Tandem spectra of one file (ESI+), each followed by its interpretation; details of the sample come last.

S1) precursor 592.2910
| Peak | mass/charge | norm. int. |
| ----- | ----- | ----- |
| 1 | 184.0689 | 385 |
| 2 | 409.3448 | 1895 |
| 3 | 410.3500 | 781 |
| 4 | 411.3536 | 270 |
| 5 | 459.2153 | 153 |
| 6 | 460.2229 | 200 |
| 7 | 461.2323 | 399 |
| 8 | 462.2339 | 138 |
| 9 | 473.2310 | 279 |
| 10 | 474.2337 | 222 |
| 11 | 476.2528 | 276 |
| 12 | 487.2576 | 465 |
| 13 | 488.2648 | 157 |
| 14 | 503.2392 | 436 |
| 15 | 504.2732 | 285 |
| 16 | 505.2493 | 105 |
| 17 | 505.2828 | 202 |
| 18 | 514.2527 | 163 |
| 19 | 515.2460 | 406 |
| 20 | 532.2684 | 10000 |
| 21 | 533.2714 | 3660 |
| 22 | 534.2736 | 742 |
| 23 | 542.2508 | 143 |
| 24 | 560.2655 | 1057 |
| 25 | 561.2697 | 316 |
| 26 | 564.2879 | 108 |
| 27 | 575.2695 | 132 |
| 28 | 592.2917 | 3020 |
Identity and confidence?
Likely formula C35H37N5O4 ([M+H]+, ion C35H38N5O4+). Class: Tetrapyrroles and derivatives. Estimated probability 0.73. RT 7.2 min.
Peak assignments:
487.2576 C30H35N2O4+ loss of C5H3N3
515.2460 C33H31N4O2+ loss of C2H7NO2
532.2684 C33H34N5O2+ loss of C2H4O2
560.2655 C34H34N5O3+ loss of CH4O
592.2917 precursor

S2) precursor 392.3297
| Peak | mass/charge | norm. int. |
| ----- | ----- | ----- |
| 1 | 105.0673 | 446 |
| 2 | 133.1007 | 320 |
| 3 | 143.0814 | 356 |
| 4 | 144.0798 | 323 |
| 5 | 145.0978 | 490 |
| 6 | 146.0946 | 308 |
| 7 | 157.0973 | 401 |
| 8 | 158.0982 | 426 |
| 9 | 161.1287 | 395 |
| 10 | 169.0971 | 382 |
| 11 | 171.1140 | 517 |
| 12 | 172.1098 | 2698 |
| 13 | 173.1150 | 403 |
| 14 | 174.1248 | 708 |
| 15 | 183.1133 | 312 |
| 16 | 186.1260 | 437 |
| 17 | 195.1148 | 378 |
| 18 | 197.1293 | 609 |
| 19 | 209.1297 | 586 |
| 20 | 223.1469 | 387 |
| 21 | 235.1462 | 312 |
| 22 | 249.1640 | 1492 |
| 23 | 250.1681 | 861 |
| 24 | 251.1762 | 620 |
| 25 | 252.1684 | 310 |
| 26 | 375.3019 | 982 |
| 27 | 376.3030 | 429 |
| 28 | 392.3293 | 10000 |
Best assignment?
Neutral losses: NH3 to 375.3019. Fragments with one fitting formula: 169.0971 C8H13N2O2+, 157.0973 C7H13N2O2+, 143.0814 C6H11N2O2+, 133.1007 C10H13+. RT 7.4 min.

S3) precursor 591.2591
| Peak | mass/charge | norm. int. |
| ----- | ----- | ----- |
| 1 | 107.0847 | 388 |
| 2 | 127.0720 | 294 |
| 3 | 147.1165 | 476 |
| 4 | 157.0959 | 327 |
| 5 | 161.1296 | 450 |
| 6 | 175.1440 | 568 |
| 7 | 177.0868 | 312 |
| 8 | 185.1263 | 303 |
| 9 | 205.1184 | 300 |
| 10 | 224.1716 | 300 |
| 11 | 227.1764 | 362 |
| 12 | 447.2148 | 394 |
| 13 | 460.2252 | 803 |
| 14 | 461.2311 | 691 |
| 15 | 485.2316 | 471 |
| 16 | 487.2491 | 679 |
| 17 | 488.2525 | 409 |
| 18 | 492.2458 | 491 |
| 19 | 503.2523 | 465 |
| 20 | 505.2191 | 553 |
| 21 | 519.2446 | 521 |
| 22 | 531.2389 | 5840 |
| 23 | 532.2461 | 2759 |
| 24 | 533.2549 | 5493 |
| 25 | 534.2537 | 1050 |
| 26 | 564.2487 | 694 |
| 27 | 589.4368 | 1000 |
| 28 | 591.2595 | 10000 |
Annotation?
Tentative composition C35H35N4O5+. A better scan would help confirm this. Estimated probability 0.75. RT 7.8 min.
Peak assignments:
107.0847 C8H11+
147.1165 C11H15+
175.1440 C8H19N2O2+
177.0868 C6H13N2O4+
205.1184 C8H17N2O4+
227.1764 C12H23N2O2+
531.2389 C33H31N4O3+ loss of C2H4O2
533.2549 C33H33N4O3+ loss of C2H2O2
534.2537 C34H34N2O4+•
564.2487 C34H34N3O5+ loss of HCN
591.2595 precursor

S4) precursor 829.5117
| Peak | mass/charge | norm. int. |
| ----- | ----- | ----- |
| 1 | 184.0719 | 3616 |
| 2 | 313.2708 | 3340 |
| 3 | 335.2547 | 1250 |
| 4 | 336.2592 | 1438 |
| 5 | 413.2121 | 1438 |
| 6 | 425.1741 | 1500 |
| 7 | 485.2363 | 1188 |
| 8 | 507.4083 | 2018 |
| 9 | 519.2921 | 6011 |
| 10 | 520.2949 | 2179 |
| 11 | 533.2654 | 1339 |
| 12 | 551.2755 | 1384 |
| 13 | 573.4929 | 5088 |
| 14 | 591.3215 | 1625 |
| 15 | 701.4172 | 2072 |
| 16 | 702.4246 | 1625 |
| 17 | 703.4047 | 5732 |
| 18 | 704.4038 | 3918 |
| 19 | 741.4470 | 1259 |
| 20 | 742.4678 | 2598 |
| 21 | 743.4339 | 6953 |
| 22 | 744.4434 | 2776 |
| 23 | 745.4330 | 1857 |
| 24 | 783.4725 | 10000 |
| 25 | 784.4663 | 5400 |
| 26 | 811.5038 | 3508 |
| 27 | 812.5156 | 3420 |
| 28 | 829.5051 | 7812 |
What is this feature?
Neutral losses: H2O to 811.5038, C2H6O to 783.4725. RT 7.8 min.

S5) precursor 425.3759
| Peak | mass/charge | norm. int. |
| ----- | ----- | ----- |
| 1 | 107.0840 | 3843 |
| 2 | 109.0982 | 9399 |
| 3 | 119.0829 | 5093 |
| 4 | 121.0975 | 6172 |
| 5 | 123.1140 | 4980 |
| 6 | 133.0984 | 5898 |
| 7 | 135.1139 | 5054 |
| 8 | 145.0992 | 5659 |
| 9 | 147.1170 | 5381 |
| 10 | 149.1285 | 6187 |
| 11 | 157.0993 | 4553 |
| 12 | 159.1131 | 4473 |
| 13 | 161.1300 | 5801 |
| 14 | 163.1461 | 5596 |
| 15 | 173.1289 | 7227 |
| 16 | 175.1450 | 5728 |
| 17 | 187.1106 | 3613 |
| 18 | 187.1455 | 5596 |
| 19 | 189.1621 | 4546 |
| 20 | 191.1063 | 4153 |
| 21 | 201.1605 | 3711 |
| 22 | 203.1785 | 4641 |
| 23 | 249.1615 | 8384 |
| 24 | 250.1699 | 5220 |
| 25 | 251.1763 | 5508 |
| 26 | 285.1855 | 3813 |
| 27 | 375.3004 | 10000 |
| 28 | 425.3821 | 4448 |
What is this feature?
Tentative composition C30H49O+. Some main peaks are unassigned, so the spectrum may be mixed. RT 7.9 min.

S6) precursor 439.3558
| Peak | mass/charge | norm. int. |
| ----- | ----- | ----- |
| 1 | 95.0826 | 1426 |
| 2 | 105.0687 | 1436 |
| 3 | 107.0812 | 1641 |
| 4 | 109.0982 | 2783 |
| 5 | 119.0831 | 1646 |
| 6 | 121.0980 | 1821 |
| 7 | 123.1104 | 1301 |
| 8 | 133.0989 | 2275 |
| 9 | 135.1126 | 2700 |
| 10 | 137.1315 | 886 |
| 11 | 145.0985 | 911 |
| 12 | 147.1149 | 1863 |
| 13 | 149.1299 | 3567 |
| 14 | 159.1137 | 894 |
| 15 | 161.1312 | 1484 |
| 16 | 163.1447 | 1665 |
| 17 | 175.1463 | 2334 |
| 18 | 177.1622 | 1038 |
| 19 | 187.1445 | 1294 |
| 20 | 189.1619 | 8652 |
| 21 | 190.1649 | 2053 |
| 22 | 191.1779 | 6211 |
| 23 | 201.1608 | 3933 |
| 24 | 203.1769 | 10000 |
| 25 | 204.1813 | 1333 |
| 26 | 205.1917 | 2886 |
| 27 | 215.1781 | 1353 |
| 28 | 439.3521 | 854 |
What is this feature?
Ion formula C30H47O2+; adduct and structure open. A better scan would help confirm this. Some main peaks are unassigned, so the spectrum may be mixed. RT 7.2 min.

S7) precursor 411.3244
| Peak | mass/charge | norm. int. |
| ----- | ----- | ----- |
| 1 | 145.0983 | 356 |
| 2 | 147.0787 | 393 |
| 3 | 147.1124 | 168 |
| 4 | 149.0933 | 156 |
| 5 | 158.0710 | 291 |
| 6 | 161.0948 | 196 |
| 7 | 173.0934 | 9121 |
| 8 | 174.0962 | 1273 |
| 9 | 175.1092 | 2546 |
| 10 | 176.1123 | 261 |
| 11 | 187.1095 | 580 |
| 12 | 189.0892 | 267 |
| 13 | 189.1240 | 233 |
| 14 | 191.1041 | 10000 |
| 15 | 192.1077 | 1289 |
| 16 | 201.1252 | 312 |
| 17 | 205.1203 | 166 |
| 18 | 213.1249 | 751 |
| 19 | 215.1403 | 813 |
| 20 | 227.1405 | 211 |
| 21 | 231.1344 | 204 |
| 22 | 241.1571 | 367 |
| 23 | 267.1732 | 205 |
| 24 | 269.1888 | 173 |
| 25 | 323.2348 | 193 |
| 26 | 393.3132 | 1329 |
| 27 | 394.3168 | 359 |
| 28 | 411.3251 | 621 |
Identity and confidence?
Ion formula C28H43O2+; adduct and structure open. A better scan would help confirm this. Some main peaks are unassigned, so the spectrum may be mixed. RT 7.7 min.

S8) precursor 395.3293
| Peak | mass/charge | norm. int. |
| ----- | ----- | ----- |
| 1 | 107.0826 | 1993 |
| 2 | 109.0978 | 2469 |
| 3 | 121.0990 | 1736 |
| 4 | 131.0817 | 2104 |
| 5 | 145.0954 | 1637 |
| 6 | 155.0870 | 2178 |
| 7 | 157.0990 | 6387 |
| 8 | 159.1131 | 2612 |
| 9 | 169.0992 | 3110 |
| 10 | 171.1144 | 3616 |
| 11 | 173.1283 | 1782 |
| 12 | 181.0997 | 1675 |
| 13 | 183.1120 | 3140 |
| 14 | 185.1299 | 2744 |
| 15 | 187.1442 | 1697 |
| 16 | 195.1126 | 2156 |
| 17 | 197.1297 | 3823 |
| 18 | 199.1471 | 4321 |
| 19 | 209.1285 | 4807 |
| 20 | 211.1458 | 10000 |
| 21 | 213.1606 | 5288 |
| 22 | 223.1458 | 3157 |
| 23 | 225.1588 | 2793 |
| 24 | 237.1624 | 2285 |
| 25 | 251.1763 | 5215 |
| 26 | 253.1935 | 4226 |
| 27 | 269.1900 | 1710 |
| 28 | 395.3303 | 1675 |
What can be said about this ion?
Tentative composition C28H43O+. Another ion of the same compound would help confirm this. Some main peaks are unassigned, so the spectrum may be mixed. RT 7.2 min.

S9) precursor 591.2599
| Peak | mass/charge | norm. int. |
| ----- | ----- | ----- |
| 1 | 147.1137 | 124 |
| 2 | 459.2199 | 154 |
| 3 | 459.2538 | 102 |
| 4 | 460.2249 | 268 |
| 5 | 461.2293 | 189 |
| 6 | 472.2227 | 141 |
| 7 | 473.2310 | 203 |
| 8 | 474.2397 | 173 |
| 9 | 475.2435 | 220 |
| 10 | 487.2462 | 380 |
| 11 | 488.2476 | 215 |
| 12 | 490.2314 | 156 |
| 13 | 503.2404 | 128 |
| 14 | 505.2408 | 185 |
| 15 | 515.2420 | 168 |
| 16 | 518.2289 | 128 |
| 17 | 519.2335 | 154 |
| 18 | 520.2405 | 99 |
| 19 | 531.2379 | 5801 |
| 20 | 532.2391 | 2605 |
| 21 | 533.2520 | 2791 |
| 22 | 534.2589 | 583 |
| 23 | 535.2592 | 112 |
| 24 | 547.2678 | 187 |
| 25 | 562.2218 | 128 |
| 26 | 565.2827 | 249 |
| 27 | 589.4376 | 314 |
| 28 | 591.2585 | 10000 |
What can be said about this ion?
Tentative composition C35H35N4O5+. A better scan would help confirm this. Estimated probability 0.71. RT 7.8 min.
Peak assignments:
531.2379 C33H31N4O3+ loss of C2H4O2
533.2520 C33H33N4O3+ loss of C2H2O2
591.2585 precursor

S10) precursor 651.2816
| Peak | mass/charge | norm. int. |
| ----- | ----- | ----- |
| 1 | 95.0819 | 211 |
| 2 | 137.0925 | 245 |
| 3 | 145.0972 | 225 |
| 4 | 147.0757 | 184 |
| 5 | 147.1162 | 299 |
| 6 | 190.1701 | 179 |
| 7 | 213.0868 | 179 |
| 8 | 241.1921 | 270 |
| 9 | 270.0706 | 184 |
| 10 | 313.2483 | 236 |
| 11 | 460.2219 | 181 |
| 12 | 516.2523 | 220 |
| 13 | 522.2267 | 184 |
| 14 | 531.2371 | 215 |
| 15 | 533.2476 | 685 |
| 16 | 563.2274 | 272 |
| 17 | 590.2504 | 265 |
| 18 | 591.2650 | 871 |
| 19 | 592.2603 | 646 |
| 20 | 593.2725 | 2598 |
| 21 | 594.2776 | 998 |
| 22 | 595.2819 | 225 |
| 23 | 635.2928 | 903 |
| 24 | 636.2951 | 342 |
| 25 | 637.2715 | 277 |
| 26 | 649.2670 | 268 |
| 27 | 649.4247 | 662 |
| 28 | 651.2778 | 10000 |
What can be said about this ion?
Fragments with one fitting formula: 147.1162 C11H15+, 147.0757 C5H11N2O3+, 145.0972 C6H13N2O2+. RT 7.6 min.

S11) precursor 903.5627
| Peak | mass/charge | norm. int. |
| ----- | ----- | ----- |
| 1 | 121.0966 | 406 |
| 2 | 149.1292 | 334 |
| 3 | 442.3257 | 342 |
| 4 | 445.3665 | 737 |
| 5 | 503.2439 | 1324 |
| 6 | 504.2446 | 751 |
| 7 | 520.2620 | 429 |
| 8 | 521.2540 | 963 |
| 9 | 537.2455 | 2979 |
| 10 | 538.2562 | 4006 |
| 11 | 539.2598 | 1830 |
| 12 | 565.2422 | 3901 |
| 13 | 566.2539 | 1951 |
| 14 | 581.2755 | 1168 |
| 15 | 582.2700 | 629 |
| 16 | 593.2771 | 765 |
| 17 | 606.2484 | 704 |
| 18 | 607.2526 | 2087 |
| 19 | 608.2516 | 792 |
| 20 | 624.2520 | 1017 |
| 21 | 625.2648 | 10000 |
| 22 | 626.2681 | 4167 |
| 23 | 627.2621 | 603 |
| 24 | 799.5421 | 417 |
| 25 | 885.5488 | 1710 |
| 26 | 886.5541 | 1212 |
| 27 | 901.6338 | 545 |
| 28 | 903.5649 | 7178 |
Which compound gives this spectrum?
Likely formula C55H74N4O7 ([M+H]+, ion C55H75N4O7+). A better scan would help confirm this. Estimated probability 0.73. RT 8.1 min.
Peak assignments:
121.0966 C4H13N2O2+
445.3665 C29H49O3+
537.2455 C29H35N3O7+•
565.2422 C33H33N4O5+
566.2539 C35H36NO6+
581.2755 C34H37N4O5+
593.2771 C35H37N4O5+
606.2484 C37H36NO7+
607.2526 C35H35N4O6+
625.2648 C35H37N4O7+
799.5421 C53H71N2O4+ loss of C2H4N2O3
885.5488 C55H73N4O6+ loss of H2O
903.5649 precursor

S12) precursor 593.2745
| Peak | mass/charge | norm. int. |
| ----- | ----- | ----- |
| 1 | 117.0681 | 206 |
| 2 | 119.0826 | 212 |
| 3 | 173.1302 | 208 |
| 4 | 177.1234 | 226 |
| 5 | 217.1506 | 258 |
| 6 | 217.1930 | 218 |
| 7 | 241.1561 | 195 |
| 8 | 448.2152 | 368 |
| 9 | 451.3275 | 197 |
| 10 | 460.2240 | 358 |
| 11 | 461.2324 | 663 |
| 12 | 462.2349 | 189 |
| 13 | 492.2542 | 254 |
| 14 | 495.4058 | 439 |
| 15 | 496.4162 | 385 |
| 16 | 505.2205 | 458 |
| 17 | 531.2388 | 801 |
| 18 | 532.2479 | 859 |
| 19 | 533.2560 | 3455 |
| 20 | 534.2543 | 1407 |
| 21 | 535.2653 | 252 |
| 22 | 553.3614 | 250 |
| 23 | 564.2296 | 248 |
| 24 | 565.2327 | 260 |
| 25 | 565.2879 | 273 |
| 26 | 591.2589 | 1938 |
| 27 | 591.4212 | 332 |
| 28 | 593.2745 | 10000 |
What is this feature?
Tentative composition C35H37N4O5+. Estimated probability 0.61. RT 7.8 min.
Peak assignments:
177.1234 C7H17N2O3+
448.2152 C30H28N2O2+•
492.2542 C33H34NO3+ loss of C2H3N3O2
505.2205 C31H29N4O3+ loss of C4H8O2
531.2388 C33H31N4O3+ loss of C2H6O2
533.2560 C33H33N4O3+ loss of C2H4O2
593.2745 precursor

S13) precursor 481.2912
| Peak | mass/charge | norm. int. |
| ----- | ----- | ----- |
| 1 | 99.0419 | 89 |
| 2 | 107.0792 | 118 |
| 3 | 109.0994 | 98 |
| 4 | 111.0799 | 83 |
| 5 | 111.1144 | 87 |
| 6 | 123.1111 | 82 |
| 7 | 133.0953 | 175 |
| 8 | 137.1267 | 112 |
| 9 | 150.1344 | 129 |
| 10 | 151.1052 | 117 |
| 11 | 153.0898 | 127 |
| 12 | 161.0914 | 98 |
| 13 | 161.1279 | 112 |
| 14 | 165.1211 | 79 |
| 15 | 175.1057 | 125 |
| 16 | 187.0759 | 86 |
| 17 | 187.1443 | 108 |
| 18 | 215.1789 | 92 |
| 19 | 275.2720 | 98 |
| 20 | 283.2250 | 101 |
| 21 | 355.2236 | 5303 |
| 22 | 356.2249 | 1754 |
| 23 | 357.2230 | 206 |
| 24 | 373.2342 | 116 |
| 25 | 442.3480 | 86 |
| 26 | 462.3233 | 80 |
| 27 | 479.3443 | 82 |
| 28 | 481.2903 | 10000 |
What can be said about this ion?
Likely formula C28H42O5 ([M+Na]+, ion C28H42NaO5+). Estimated probability 0.76. RT 7.3 min.
Peak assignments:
355.2236 C21H32NaO3+ loss of C7H10O2
481.2903 precursor
Ranked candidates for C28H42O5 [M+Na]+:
Chaxine B, CC(C)C(C)C=CC(C)C1CCC2C(=CC(=O)OC3(C)CCC(O)CC3=O)C(=O)CCC21C 0.30
CC(C)C(C)C=CC(C)C1CCC2C(=CC(=O)OC3CCC(C)(O)C(=O)C3)C(=O)CCC21C 0.03
something else 0.67

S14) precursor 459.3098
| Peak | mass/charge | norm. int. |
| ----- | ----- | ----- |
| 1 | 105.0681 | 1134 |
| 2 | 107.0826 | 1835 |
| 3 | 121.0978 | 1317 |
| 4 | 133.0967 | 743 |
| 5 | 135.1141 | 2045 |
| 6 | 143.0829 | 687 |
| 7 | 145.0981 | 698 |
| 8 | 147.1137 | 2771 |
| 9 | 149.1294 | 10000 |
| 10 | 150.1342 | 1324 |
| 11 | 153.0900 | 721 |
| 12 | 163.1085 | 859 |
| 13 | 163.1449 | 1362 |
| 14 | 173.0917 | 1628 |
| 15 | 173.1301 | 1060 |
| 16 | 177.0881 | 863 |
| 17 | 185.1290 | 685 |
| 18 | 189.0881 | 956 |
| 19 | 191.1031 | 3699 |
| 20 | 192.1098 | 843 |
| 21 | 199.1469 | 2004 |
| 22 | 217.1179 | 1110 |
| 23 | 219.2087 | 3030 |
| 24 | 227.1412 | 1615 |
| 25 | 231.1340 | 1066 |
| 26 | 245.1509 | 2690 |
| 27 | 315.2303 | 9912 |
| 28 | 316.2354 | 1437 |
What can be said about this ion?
Tentative composition C28H43O5+. A better scan would help confirm this. Some main peaks are unassigned, so the spectrum may be mixed. RT 7.3 min.

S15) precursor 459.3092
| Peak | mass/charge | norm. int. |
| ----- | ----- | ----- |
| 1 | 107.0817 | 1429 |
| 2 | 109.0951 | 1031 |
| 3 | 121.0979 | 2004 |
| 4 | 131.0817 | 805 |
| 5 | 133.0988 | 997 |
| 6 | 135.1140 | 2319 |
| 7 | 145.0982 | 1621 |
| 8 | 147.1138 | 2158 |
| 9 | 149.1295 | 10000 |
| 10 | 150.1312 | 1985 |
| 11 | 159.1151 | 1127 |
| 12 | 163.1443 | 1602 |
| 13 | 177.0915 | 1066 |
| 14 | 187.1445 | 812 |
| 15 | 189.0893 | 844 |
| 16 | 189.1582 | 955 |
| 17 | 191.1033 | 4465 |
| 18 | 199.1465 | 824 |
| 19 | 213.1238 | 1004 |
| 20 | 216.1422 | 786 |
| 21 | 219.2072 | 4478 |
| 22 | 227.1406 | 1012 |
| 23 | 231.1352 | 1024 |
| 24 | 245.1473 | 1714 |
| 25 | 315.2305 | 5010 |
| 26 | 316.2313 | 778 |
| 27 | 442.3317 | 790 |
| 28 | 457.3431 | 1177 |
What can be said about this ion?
Tentative composition C28H43O5+. A better scan would help confirm this. Some main peaks are unassigned, so the spectrum may be mixed. RT 7.3 min.

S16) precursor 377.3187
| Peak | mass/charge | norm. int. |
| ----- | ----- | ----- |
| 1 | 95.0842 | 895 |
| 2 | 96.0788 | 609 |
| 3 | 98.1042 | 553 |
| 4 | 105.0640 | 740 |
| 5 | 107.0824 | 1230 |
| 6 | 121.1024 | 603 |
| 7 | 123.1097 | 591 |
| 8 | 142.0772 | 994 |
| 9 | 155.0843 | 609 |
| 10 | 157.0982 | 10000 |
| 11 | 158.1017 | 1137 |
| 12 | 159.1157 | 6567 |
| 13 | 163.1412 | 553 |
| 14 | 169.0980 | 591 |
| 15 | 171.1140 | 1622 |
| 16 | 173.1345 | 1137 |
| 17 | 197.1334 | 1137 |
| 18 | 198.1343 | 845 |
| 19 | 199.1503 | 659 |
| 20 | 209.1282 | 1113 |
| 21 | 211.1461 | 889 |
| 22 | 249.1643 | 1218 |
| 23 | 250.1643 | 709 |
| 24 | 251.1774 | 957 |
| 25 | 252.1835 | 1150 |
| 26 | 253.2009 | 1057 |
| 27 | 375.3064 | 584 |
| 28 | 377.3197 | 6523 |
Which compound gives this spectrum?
Tentative composition C28H41+. A better scan would help confirm this. Some main peaks are unassigned, so the spectrum may be mixed. RT 8.1 min.

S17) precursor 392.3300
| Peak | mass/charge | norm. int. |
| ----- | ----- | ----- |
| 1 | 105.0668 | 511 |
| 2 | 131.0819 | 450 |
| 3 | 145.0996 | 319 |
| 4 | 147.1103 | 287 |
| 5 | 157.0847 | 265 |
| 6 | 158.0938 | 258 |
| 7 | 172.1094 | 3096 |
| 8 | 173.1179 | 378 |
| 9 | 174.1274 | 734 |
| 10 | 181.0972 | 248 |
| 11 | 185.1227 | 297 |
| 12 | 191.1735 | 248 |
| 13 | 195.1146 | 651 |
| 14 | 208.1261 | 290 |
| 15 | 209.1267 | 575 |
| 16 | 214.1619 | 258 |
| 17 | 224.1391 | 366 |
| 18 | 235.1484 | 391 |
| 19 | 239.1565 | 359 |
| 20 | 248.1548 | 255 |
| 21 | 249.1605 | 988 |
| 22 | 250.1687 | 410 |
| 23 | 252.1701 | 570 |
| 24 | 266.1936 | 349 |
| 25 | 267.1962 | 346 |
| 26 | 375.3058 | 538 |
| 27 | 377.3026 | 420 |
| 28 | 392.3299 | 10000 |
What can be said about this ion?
Fragments with one fitting formula: 174.1274 C12H16N+, 173.1179 C9H17O3+. RT 7.5 min.

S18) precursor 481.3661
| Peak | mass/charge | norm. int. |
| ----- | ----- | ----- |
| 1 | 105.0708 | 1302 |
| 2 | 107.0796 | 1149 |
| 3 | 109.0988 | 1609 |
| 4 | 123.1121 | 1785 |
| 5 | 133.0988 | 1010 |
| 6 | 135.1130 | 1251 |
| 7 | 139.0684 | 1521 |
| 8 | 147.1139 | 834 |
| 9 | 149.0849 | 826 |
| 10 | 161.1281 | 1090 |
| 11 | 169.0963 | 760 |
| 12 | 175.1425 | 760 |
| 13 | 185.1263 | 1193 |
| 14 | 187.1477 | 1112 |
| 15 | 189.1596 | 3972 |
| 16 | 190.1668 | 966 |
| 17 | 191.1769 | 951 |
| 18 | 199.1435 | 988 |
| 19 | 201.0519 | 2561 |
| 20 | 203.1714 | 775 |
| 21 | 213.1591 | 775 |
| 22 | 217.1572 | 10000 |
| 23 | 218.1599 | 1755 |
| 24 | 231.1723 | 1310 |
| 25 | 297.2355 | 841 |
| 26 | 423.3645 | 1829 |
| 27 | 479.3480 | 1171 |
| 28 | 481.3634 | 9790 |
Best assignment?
Fragments with one fitting formula: 135.1130 C5H15N2O2+. RT 7.9 min.

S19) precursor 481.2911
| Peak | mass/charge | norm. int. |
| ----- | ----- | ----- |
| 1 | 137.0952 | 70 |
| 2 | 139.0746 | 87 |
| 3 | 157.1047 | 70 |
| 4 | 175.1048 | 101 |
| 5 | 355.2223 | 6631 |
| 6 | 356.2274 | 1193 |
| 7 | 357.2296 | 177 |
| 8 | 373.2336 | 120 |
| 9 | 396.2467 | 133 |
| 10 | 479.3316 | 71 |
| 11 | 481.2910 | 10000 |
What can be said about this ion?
Likely formula C28H42O5 ([M+Na]+, ion C28H42NaO5+). Estimated probability 0.84. RT 7.3 min.
Peak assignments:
355.2223 C21H32NaO3+ loss of C7H10O2
481.2910 precursor
Ranked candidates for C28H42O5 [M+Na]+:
Chaxine B, CC(C)C(C)C=CC(C)C1CCC2C(=CC(=O)OC3(C)CCC(O)CC3=O)C(=O)CCC21C 0.30
CC(C)C(C)C=CC(C)C1CCC2C(=CC(=O)OC3CCC(C)(O)C(=O)C3)C(=O)CCC21C 0.05
something else 0.65

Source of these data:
Organism: Atta texana
Instrument: maXis
Extract: dichloromethane-methanol (2:1)
Material: fungus garden
Method: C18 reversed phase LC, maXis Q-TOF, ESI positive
Setting: fungus garden layer A
Dataset: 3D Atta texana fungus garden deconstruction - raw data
